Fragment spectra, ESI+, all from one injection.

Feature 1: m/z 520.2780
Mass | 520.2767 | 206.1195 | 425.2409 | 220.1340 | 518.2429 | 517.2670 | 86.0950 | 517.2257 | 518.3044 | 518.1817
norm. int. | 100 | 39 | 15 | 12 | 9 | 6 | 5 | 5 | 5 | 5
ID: Not annotated. Eluted at 3.0 min.

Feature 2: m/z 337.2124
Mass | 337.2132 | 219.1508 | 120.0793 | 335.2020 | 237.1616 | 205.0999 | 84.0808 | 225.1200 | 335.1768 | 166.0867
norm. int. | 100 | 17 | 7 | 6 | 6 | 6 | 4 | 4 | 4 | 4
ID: Small ions: 166.0867 C9H12NO2+, 84.0808 C5H10N+. Eluted at 3.0 min.

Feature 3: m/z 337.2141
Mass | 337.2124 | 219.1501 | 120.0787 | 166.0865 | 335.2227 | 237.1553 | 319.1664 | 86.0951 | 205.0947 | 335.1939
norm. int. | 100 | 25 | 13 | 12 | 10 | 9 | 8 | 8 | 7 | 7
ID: Small ions: 166.0865 C9H12NO2+. Eluted at 3.0 min.

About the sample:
Sample origin: Mus musculus
Acquired on: maXis
This injection: extract: ethanol-water (9:1); genotype: Iga knockout; antibiotics: none; health: no IgA; treatment: normal chow diet; strain: C57Bl/6; method: reverse phase C18, ESI positive, maXis Impact HD; material: feces; time: 6 months
Study: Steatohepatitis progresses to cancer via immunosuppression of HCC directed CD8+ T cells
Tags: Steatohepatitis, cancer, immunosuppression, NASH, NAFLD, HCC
